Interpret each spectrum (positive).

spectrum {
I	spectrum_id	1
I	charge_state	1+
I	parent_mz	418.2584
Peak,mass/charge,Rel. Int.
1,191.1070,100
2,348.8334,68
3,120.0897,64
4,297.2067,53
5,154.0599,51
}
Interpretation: The ion is C24H36NO5+. A better scan would help confirm this. Some main peaks are unassigned, so the spectrum may be mixed. Retention time: 51 s.

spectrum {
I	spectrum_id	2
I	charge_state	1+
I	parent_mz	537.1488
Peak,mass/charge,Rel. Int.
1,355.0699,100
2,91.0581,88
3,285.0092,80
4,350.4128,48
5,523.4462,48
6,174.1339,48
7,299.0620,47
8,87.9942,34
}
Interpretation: Reads as siloxane background ion. A better scan would help confirm this. Estimated probability 0.93. Retention time: 49 s.

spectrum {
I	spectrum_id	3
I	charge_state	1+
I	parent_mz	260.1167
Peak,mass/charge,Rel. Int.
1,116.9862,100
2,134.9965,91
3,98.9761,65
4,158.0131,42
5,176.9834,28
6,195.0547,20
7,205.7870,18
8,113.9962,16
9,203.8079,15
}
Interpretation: Probably not a sample metabolite as such: calcium adduct ion, CaC10H22NO4+. Estimated probability 0.93. Retention time: 50 s.

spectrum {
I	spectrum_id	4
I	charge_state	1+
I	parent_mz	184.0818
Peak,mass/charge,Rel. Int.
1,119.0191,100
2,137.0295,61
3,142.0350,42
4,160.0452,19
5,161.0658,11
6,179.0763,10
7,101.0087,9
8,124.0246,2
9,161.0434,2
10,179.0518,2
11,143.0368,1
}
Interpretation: Probably not a sample metabolite as such: magnesium adduct ion, MgC7H14NO3+. Estimated probability 0.67. Retention time: 53 s.

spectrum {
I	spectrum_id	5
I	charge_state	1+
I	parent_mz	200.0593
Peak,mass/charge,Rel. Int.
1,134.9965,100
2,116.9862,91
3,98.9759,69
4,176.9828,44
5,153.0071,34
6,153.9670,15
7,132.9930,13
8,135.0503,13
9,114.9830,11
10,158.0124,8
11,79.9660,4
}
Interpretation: Probably not a sample metabolite as such: calcium adduct ion, CaC8H13N2Na+. Estimated probability 0.68. Retention time: 50 s.

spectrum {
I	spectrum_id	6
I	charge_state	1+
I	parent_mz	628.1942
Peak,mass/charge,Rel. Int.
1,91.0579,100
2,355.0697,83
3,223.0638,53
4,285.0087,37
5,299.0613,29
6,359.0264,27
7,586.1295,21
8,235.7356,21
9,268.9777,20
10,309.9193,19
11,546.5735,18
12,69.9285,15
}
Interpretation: Reads as siloxane background ion. Estimated probability 0.95. Retention time: 45 s.

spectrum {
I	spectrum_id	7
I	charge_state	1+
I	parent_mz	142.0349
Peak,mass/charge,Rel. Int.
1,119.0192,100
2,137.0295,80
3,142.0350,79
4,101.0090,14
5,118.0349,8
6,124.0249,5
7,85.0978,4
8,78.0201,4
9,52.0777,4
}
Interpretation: Probably not a sample metabolite as such: magnesium adduct ion, MgC4H8NO3+. Estimated probability 0.95. Retention time: 44 s.

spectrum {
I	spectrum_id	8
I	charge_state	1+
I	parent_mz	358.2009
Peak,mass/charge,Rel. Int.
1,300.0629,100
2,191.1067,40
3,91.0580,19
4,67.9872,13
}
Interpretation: Ion formula probably C21H28NO4+. A better scan would help confirm this. Some main peaks are unassigned, so the spectrum may be mixed. Retention time: 44 s.

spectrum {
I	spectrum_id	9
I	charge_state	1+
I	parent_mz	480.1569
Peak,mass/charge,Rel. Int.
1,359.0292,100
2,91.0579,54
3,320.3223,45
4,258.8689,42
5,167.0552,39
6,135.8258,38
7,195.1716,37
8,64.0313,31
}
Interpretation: Reads as siloxane background ion. A better scan would help confirm this. Estimated probability 0.93. Retention time: 46 s.

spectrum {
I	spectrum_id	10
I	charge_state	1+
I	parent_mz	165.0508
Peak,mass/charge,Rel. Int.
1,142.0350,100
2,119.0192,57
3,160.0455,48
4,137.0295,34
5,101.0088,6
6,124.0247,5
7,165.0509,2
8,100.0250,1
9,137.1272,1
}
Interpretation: Probably not a sample metabolite as such: magnesium adduct ion, MgC6H9N2O2+. Estimated probability 0.94. Retention time: 47 s.

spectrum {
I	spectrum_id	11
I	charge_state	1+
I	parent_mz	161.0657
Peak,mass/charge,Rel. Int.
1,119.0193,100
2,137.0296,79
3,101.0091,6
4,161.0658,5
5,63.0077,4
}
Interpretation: Probably not a sample metabolite as such: magnesium adduct ion, MgC5H13O4+. Estimated probability 0.81. Retention time: 47 s.

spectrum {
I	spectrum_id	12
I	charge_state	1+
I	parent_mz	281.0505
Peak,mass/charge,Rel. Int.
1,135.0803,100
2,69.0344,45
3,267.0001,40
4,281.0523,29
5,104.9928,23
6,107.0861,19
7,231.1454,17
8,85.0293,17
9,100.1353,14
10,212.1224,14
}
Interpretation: Reads as siloxane background ion. A better scan would help confirm this. Estimated probability 0.93. Retention time: 51 s.

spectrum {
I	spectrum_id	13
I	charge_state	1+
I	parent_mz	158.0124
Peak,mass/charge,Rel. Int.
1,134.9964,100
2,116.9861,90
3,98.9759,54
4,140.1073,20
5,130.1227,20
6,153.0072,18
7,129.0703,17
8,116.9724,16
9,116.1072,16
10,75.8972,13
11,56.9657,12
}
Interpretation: Reads as inorganic or metal-containing ion. Estimated probability 0.80. The spectrum may be mixed. Retention time: 51 s.

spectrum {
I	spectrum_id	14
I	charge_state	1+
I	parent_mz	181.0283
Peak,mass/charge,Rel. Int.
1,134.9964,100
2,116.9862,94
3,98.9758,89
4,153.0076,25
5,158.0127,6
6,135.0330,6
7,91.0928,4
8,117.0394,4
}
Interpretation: Probably not a sample metabolite as such: calcium adduct ion, CaC6H9N2O2+. Estimated probability 0.89. Retention time: 50 s.

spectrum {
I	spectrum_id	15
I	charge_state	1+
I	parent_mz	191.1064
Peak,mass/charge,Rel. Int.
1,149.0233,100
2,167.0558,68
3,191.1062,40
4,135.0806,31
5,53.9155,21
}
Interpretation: The ion is C12H15O2+. Another ion of the same compound would help confirm this. Some main peaks are unassigned, so the spectrum may be mixed. The spectrum may be mixed. Retention time: 52 s.

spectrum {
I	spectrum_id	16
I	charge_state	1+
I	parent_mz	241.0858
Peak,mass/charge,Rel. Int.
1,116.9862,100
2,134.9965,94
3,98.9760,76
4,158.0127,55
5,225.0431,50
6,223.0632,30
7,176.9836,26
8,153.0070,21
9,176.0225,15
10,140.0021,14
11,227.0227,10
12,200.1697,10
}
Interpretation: Probably not a sample metabolite as such: calcium adduct ion, CaC9H17N2O3+. Estimated probability 0.76. The spectrum may be mixed. Retention time: 44 s.

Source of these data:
Source: Homo sapiens
Mass spectrometer: Thermo Scientific Q Exactive Orbitrap
Study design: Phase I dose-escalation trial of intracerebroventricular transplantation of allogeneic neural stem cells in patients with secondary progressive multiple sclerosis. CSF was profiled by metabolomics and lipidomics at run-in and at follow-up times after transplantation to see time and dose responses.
Time: run-in end (before transplantation)
Treatment: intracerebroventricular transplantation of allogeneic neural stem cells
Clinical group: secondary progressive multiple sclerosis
Material: cerebrospinal fluid
Method: lipidomics positive mode
Dataset: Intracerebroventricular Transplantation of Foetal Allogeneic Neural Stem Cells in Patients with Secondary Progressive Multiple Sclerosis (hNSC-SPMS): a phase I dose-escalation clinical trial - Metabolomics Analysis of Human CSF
